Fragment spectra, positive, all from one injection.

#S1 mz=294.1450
120.081	999	C8H10N+
147.077	895	C5H11N2O3+
86.097	509	C5H12N+
217.098	425	C12H13N2O2+
102.055	312	C4H8NO2+
249.123	136	C13H17N2O3+
182.082	117	C9H12NO3+
136.076	102	C8H10NO+
87.055	100	C3H7N2O+
121.084	99
277.119	96	C14H17N2O4+
148.080	78
130.050	63	C5H8NO3+
294.145	61	C14H20N3O4+ (precursor)
165.055	58	C9H9O3+
218.101	55
84.045	40	C4H6NO+
Assignment: Likely Phe-Gln, NC(=O)CCC(NC(=O)C(N)Cc1ccccc1)C(=O)O or a close isomer (C14H19N3O4, [M+H]+). Class: Carboxylic acids and derivatives. It comes off at 1.3 min.

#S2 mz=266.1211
204.102	999	C12H14NO2+
147.044	466	C9H7O2+
205.106	165
148.048	51
136.076	46	C8H10NO+
Assignment: Ion C14H20NO2S+, likely [M]+ of C14H20NO2S; structure open. It comes off at 1.3 min.
Possible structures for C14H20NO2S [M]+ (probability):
  C[S+](C)CCCNC(=O)C=Cc1ccc(O)cc1 (in silico) 0.24
  other 0.76

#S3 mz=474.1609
162.055	999	C9H8NO2+
190.050	314	C10H8NO3+
208.061	295	C10H10NO4+
163.059	108
127.039	105	C6H7O3+
85.029	105	C4H5O2+
109.029	66	C6H5O2+
145.050	66	C6H9O4+
97.030	66
334.091	52
301.124	51
191.054	49
Assignment: Tentative composition C20H28NO12+. It comes off at 1.3 min.

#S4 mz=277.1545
218.081	999	C12H12NO3+
277.154	556	C15H21N2O3+ (precursor)
190.086	358	C11H12NO2+
219.085	156
132.044	115	C8H6NO+
146.060	99	C9H8NO+
191.090	56
242.139	52
86.097	45	C5H12N+
Assignment: Tentative composition C15H21N2O3+. It comes off at 1.3 min.
Possible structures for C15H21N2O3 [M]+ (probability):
  C[N+](C)(C)CCOC(=O)CC1C(=O)Nc2ccccc21 (in silico) 0.13
  other 0.87

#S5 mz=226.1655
103.075	999	C5H11O2+ (piece *CCOCCOC)
209.139	620	C9H21O5+
89.060	601	C4H9O2+
133.086	311	C6H13O3+
210.040	178
182.045	151
163.940	128
194.045	123
147.102	105	C7H15O3+ (piece *CCOCCOCCOC)
86.096	98
150.019	93
162.010	83
104.079	81
84.961	75
170.083	67
210.145	63
181.953	60
98.976	57
158.998	57
167.024	57
154.052	55
128.952	46
116.987	46
162.057	45
186.959	43
90.977	42
Assignment: Likely COCCOCCOCCOCCO (C9H20O5, [M+NH4]+). It comes off at 1.3 min.
Possible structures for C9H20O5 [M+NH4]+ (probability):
  COCCOCCOCCOCCO 0.79
  other 0.21

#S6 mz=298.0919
136.039	999	C7H6NO2+
85.029	365	C4H5O2+
178.050	235	C9H8NO3+
97.029	95	C5H5O2+
137.043	95
127.039	89	C6H7O3+
109.029	64	C6H5O2+
120.045	48	C7H6NO+
Assignment: Ion C13H16NO7+, likely [M+H]+ of C13H15NO7; structure open. It comes off at 1.4 min.
Possible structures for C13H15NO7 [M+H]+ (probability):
  O=c1oc2ccccc2n1C1OC(CO)C(O)C(O)C1O 0.30
  O=C1OC2C(O)C(O)C(CO)OC2N1c1ccccc1O 0.25
  other 0.45

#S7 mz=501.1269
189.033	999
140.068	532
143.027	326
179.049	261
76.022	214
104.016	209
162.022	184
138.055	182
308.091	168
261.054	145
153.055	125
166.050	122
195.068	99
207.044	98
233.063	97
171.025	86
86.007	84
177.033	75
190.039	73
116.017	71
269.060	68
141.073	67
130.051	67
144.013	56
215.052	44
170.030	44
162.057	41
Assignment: Low-mass fragments fit 153.055 C8H9O3+, 138.055 C7H8NO2+. It comes off at 1.4 min.

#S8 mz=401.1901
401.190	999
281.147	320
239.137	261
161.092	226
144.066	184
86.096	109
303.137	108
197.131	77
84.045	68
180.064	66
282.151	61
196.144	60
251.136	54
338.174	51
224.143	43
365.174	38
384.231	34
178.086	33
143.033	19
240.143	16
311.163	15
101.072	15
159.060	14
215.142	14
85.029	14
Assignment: Mass differences fit C6H10O5 to 239.137. Low-mass fragments fit 161.092 C6H13N2O3+, 144.066 C6H10NO3+, 86.096 C5H12N+, 84.045 C4H6NO+. It comes off at 1.4 min.

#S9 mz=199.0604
140.047	999	C7H8O3+•
128.951	231
155.070	204	C8H11O3+
95.049	194	C6H7O+
146.962	179
123.044	158	C7H7O2+
141.050	100
158.962	93
140.072	90
135.945	76
125.003	70
181.050	58	C9H9O4+
153.956	58
88.969	50
86.097	47
176.984	43
100.076	42
Assignment: [M+H]+ of C9H10O5; a weak lead is Syringic acid, COc1cc(C(=O)O)cc(OC)c1O or something close to it. It comes off at 1.4 min.
Possible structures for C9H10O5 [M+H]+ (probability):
  Syringic acid, COc1cc(C(=O)O)cc(OC)c1O 0.42
  3-Hydroxy-4,5-dimethoxybenzoic acid, COc1cc(C(=O)O)cc(O)c1OC 0.18
  other 0.40

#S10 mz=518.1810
211.097	999	C11H15O4+
179.049	871
308.091	808
167.070	757	C9H11O3+
181.086	666	C10H13O3+
162.022	530	C5H8NO3S+
76.022	347	C2H6NS+
149.060	258	C9H9O2+
233.059	244
212.100	120
309.093	114
130.050	100	C5H8NO3+
182.090	91
168.074	90
144.011	84	C5H6NO2S+
180.052	66
116.017	64	C4H6NOS+
140.068	55
121.065	55	C8H9O+
84.044	50	C4H6NO+
245.059	45
127.039	42	C6H7O3+
291.069	41	C15H15O4S+
Assignment: Ion C21H32N3O10S+, likely [M+H]+ of C21H31N3O10S; structure open. It comes off at 1.4 min.
Possible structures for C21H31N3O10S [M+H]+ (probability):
  COc1cc(C(CCO)SCC(NC(=O)CCC(N)C(=O)O)C(=O)NCC(=O)O)cc(OC)c1O (in silico) 0.22
  other 0.78

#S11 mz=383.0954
383.095	999	C15H20NaO10+ (precursor)
185.042	951	C6H10NaO5+
221.042	481	C9H10NaO5+
323.087	330
213.124	191
186.046	107
338.087	101
339.171	87
324.092	71
365.180	67
185.117	66	C10H17O3+
251.102	65
222.045	59
85.029	46	C4H5O2+
136.078	42
Assignment: Ion C15H20NaO10+, likely [M+Na]+ of C15H20O10; structure open. It comes off at 1.4 min.
Possible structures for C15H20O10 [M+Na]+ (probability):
  Benzoic acid + 1O, 2MeO, O-Hex, COc1cc(C(=O)OC2OC(CO)C(O)C(O)C2O)cc(OC)c1O 0.07
  Glucosyringic acid, COc1cc(C(=O)O)cc(OC)c1OC1OC(CO)C(O)C(O)C1O 0.05
  other 0.88

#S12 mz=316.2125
316.212	999	C16H30NO5+ (precursor)
216.123	925	C10H18NO4+
176.092	240	C7H14NO4+
159.065	227	C7H11O4+
86.097	192	C5H12N+
217.127	114
157.134	62
85.065	55	C5H9O+
134.081	52	C5H12NO3+
110.072	51
84.081	51	C5H10N+
123.117	49	C9H15+
115.039	48	C5H7O3+
199.180	48
102.091	46	C5H12NO+
99.044	46	C5H7O2+
139.039	39	C7H7O3+
Assignment: [M+H]+ of C16H29NO5; best candidate, uncertain: COC(=O)CCC(=O)OCCN1C(C)(C)CC(O)CC1(C)C. It comes off at 1.4 min.
Possible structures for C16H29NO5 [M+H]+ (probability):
  COC(=O)CCC(=O)OCCN1C(C)(C)CC(O)CC1(C)C 0.62
  C=C(CC(=O)OC)OOCCN1C(C)(C)CC(O)CC1(C)C 0.06
  COC(=O)CCC(=O)OCCN1C(C)(C)CCC(O)C1(C)C 0.03
  other 0.29

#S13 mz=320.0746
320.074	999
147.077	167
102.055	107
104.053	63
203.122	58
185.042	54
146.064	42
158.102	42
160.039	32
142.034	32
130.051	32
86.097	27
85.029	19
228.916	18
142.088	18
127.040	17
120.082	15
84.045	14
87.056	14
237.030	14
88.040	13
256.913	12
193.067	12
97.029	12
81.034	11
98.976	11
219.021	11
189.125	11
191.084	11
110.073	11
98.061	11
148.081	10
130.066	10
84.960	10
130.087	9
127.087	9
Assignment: Ion formula C13H15NNaO7+; adduct and structure open. This ion alone may not settle the call. It comes off at 1.4 min.

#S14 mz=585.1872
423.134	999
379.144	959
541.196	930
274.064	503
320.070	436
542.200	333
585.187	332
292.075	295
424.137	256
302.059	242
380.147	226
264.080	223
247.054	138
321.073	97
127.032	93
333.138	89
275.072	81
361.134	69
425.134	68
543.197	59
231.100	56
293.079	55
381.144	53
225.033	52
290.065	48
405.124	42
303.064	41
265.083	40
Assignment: Mass differences fit CO2 to 541.196, C6H10O5 to 423.134. It comes off at 1.4 min.

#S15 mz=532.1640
162.055	999	C9H8NO2+
208.061	829	C10H10NO4+
190.050	470	C10H8NO3+
179.049	257	C13H7O+
225.076	200	C11H13O5+
183.065	167	C9H11O4+
162.022	161
308.090	147	C15H16O7+•
163.059	139
370.115	115	C16H20NO9+
85.029	102	C4H5O2+
76.022	98
209.064	84
146.060	83	C9H8NO+
233.059	78	C16H9O2+
447.347	68
159.103	64
127.041	60
155.072	52
192.068	49
130.051	46
174.058	45
191.055	45
136.044	44
97.029	42	C5H5O2+
Assignment: Ion C22H30NO14+, likely [M+H]+ of C22H29NO14; structure open. It comes off at 1.4 min.

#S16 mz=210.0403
210.040	999	C9H8NO5+ (precursor)
165.042	254	C8H7NO3+•
182.045	221	C8H8NO4+
167.070	205
138.055	171	C7H8NO2+
126.055	138	C6H8NO2+
150.019	120	C7H4NO3+
154.050	108	C7H8NO3+
111.044	100	C6H7O2+
149.060	81
167.022	80	C7H5NO4+•
192.102	72
193.037	70	C9H7NO4+•
181.086	67
111.032	65	C5H5NO2+•
163.058	63
166.050	47	C8H8NO3+
151.041	42
166.014	41	C7H4NO4+
194.045	40
122.024	38	C6H4NO2+
164.035	38	C8H6NO3+
158.998	32
136.041	32
98.976	30
110.061	27	C6H8NO+
84.961	26
121.066	23
96.022	23
93.071	22
146.998	20
189.009	19
120.082	13
177.009	13
183.051	12
105.071	11
Assignment: Ion formula C9H8NO5+; adduct and structure open. This scan alone may not settle the call. It comes off at 1.4 min.

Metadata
Organism or sample type: Zea mays
Acquired on: Q-Exactive
Preparation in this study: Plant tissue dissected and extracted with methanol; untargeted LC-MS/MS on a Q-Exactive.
Treatment: untreated control
Material: corn plant tissue
Extract: methanol
Study: Corn-Bacillus Interaction V
Repository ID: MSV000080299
